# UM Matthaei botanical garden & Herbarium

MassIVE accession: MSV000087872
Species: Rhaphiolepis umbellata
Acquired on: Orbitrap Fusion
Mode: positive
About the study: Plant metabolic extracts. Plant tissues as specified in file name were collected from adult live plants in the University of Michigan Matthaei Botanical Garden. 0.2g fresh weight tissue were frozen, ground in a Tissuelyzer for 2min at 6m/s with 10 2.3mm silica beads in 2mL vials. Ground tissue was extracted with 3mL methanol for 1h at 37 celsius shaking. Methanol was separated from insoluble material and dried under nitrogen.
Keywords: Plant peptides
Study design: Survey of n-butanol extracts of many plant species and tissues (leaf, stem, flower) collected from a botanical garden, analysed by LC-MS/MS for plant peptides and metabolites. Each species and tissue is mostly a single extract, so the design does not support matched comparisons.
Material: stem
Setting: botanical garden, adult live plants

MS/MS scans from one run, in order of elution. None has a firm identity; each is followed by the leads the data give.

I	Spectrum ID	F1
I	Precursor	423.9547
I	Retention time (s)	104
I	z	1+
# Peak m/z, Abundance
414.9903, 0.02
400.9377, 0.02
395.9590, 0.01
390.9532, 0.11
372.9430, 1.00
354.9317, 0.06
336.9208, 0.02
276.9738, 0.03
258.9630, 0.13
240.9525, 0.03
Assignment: Reads as inorganic or metal-containing ion.

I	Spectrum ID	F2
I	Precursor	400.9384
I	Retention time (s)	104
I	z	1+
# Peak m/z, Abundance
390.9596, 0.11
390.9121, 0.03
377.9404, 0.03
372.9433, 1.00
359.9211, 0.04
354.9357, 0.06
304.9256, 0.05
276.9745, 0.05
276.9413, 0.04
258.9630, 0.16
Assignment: Reads as inorganic or metal-containing ion.

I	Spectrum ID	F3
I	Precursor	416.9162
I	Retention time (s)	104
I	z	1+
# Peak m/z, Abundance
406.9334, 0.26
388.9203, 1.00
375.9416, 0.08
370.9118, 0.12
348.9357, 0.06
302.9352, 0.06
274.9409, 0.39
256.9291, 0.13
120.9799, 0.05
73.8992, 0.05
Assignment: Reads as inorganic or metal-containing ion.

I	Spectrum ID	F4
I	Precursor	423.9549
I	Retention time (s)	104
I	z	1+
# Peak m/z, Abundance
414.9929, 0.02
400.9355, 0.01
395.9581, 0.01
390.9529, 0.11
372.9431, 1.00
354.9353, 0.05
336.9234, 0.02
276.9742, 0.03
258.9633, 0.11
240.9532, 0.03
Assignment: Reads as inorganic or metal-containing ion.

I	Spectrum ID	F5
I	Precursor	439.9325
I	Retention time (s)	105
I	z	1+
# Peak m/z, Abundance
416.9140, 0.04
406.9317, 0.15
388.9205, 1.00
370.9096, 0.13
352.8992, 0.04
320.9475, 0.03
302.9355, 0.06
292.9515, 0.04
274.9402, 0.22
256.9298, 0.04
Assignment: Reads as inorganic or metal-containing ion.

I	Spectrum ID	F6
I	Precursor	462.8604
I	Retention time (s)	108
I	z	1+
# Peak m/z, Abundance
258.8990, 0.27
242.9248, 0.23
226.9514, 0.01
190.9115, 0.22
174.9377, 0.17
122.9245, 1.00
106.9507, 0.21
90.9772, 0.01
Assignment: Reads as inorganic or metal-containing ion.

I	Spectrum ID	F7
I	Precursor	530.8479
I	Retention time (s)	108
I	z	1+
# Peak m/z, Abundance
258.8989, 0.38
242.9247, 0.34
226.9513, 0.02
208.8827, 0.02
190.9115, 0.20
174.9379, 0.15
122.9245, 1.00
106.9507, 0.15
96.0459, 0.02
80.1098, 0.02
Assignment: Reads as inorganic or metal-containing ion.

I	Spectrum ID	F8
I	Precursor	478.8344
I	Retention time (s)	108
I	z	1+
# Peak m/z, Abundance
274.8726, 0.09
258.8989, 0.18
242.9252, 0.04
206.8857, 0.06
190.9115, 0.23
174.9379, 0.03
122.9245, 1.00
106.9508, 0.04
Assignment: Reads as inorganic or metal-containing ion.

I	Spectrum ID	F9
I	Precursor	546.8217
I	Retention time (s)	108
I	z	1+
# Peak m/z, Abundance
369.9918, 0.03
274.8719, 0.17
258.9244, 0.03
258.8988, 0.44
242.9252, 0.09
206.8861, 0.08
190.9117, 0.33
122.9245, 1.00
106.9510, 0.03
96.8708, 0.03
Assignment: Reads as inorganic or metal-containing ion.

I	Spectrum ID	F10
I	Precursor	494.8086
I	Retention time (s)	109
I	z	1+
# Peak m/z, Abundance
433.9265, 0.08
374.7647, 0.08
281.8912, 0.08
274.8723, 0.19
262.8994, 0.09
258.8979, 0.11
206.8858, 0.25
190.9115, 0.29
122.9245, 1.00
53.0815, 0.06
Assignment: Reads as inorganic or metal-containing ion.

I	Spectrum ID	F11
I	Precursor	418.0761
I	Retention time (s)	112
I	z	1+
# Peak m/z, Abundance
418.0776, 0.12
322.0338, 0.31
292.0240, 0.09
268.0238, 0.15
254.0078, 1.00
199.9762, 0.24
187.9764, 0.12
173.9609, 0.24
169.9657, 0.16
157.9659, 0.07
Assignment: Probably not a sample metabolite as such: iron adduct ion, FeC12H26O12+.

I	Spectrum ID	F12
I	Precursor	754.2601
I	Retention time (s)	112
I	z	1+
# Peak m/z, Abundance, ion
323.0963, 0.19, C12H19O10+
265.0921, 0.17, C10H17O8+
255.0495, 0.80, C11H11O7+
229.0698, 0.23, C10H13O6+
211.0597, 0.34, C10H11O5+
129.0546, 0.11, C6H9O3+
115.0389, 0.64, C5H7O3+
97.0287, 1.00, C5H5O2+
85.0288, 0.24, C4H5O2+
73.0289, 0.13, C3H5O2+
Assignment: Tentatively COC1C(C(=O)O)OC(OC2C(OC3COC(OC4COC(O)C(O)C4O)C(O)C3O)OCC(OC3OCC(O)C(O)C3O)C2O)C(O)C1O or a related isomer (C27H44O23, [M+NH4]+). Likely class: Organooxygen compounds.
Ranked candidates for C27H44O23 [M+NH4]+: COC1C(C(=O)O)OC(OC2C(OC3COC(OC4COC(O)C(O)C4O)C(O)C3O)OCC(OC3OCC(O)C(O)C3O)C2O)C(O)C1O (0.17); COC1C(C(=O)O)OC(O)C(OC2OCC(OC3OCC(OC4OCC(OC5OCC(O)C(O)C5O)C(O)C4O)C(O)C3O)C(O)C2O)C1O (0.03); COC1C(C(=O)O)OC(OC2C(OC3COC(OC4COC(OC5COC(O)C(O)C5O)C(O)C4O)C(O)C3O)OCC(O)C2O)C(O)C1O (0.03); none of these (0.77)

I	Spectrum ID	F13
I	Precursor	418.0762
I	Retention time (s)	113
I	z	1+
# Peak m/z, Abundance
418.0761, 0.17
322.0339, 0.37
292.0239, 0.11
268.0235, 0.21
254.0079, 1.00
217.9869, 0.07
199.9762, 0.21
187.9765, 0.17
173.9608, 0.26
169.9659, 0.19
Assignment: Probably not a sample metabolite as such: iron adduct ion, FeC12H26O12+.

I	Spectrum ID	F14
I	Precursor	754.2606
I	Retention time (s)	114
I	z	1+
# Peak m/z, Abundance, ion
323.0967, 0.33, C12H19O10+
305.0872, 0.14, C12H17O9+
265.0907, 0.20, C10H17O8+
255.0493, 0.89, C11H11O7+
231.0855, 0.16, C10H15O6+
229.0707, 0.26, C10H13O6+
211.0598, 0.28, C10H11O5+
115.0390, 0.52, C5H7O3+
97.0287, 1.00, C5H5O2+
85.0288, 0.30, C4H5O2+
Assignment: Tentatively COC1C(C(=O)O)OC(OC2C(OC3COC(OC4COC(O)C(O)C4O)C(O)C3O)OCC(OC3OCC(O)C(O)C3O)C2O)C(O)C1O or a related isomer (C27H44O23, [M+NH4]+). Likely class: Organooxygen compounds.
Ranked candidates for C27H44O23 [M+NH4]+: COC1C(C(=O)O)OC(OC2C(OC3COC(OC4COC(O)C(O)C4O)C(O)C3O)OCC(OC3OCC(O)C(O)C3O)C2O)C(O)C1O (0.17); COC1C(C(=O)O)OC(O)C(OC2OCC(OC3OCC(OC4OCC(OC5OCC(O)C(O)C5O)C(O)C4O)C(O)C3O)C(O)C2O)C1O (0.03); COC1C(C(=O)O)OC(OC2C(OC3COC(OC4COC(OC5COC(O)C(O)C5O)C(O)C4O)C(O)C3O)OCC(O)C2O)C(O)C1O (0.03); none of these (0.77)

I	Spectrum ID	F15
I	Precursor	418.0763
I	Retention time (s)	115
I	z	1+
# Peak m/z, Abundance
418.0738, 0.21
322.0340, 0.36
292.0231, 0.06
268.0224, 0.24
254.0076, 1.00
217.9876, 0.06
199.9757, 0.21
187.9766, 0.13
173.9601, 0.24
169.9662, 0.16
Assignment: Probably not a sample metabolite as such: iron adduct ion, FeC12H26O12+.

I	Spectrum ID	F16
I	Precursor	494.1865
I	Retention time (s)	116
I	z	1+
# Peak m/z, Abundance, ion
182.0812, 0.15, C9H12NO3+
169.0495, 0.09, C8H9O4+
165.0547, 0.07, C9H9O3+
147.0645, 0.13, C6H11O4+
138.0912, 0.87, 
129.0546, 0.35, C6H9O3+
121.0648, 1.00, C8H9O+
85.0289, 0.49, C4H5O2+
83.0496, 0.06, C5H7O+
71.0497, 0.23, C4H7O+
Assignment: Tentative composition C20H32NO13+.

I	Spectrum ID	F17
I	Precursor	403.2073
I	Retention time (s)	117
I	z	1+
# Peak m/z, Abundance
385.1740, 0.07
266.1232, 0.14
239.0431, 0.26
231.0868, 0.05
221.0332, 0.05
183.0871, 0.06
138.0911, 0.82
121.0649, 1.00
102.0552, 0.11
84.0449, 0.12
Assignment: Small ions: 138.0911 C8H12NO+, 121.0649 C8H9O+, 102.0552 C4H8NO2+.

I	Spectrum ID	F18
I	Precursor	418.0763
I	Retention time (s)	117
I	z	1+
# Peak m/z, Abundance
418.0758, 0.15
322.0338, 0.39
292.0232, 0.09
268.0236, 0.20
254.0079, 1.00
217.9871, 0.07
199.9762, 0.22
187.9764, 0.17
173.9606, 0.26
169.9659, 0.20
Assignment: Probably not a sample metabolite as such: iron adduct ion, FeC12H26O12+.

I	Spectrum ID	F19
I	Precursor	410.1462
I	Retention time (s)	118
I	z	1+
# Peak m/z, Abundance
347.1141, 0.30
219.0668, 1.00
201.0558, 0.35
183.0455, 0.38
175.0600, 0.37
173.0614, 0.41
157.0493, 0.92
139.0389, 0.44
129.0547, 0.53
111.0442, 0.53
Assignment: Small ions: 157.0493 C7H9O4+, 139.0389 C7H7O3+, 129.0547 C6H9O3+, 111.0442 C6H7O2+.

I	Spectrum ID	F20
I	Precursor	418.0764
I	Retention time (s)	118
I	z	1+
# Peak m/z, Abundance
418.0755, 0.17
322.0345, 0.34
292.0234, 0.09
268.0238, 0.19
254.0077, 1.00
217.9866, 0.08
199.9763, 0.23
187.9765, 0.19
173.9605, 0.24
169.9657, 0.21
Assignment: Probably not a sample metabolite as such: iron adduct ion, FeC12H26O12+.

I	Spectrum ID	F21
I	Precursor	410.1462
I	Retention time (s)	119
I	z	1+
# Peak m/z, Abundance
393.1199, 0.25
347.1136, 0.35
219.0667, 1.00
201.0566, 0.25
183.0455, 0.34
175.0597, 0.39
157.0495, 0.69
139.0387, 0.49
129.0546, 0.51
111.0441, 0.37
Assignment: Mass differences fit NH3 to 393.1199. Small ions: 157.0495 C7H9O4+, 139.0387 C7H7O3+, 129.0546 C6H9O3+, 111.0441 C6H7O2+.

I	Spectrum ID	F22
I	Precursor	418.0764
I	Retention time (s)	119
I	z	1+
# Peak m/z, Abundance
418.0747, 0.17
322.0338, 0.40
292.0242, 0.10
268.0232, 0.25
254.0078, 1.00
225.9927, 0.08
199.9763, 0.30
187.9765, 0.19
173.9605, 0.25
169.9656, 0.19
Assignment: Probably not a sample metabolite as such: iron adduct ion, FeC12H26O12+.

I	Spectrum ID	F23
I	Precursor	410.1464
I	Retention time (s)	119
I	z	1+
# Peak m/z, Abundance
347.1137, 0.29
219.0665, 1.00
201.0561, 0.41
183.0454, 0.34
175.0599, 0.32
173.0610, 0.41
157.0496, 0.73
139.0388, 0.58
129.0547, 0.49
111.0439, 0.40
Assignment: Small ions: 157.0496 C7H9O4+, 139.0388 C7H7O3+, 129.0547 C6H9O3+, 111.0439 C6H7O2+.

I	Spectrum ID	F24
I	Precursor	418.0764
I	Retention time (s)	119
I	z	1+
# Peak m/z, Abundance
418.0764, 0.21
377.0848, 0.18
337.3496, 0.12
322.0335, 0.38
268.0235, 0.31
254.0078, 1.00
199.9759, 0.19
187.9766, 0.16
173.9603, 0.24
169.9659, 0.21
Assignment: Probably not a sample metabolite as such: iron adduct ion, FeC12H26O12+.

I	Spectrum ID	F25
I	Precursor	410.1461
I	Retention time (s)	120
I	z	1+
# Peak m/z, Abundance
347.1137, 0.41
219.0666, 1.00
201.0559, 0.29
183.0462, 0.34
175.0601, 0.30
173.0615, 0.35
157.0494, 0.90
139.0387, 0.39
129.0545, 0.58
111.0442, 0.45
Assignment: Small ions: 157.0494 C7H9O4+, 139.0387 C7H7O3+, 129.0545 C6H9O3+, 111.0442 C6H7O2+.

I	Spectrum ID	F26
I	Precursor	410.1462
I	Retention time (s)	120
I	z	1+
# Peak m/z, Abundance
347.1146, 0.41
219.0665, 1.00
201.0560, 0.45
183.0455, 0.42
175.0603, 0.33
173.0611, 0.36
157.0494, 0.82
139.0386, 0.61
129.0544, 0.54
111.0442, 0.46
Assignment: Small ions: 157.0494 C7H9O4+, 139.0386 C7H7O3+, 129.0544 C6H9O3+, 111.0442 C6H7O2+.

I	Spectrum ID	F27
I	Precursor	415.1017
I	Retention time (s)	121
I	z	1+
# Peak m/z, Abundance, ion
415.1013, 1.00, precursor
397.0916, 0.09, C21H17O8+ (H2O lost)
374.1014, 0.02, 
369.1430, 0.04, 
369.0968, 0.07, C20H17O7+ (CH2O2 lost)
283.0580, 0.02, 
241.0488, 0.13, C14H9O4+
197.0415, 0.11, 
94.1006, 0.02, 
83.9472, 0.03, 
Assignment: Tentative composition C21H19O9+. May be an in-source fragment.

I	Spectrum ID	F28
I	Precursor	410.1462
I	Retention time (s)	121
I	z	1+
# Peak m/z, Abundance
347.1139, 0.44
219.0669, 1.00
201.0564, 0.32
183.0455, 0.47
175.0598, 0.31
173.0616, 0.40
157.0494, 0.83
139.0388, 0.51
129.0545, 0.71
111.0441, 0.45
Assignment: Small ions: 157.0494 C7H9O4+, 139.0388 C7H7O3+, 129.0545 C6H9O3+, 111.0441 C6H7O2+.

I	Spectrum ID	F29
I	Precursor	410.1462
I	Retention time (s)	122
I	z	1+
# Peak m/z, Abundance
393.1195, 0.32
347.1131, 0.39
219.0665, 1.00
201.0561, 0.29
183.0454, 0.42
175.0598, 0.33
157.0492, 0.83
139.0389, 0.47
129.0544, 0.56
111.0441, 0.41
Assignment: Mass differences fit NH3 to 393.1195. Small ions: 157.0492 C7H9O4+, 139.0389 C7H7O3+, 129.0544 C6H9O3+, 111.0441 C6H7O2+.

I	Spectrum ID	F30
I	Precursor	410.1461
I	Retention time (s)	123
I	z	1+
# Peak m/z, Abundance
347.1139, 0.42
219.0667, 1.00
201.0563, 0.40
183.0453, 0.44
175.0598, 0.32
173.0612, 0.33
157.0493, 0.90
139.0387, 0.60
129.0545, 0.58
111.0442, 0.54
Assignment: Small ions: 157.0493 C7H9O4+, 139.0387 C7H7O3+, 129.0545 C6H9O3+, 111.0442 C6H7O2+.
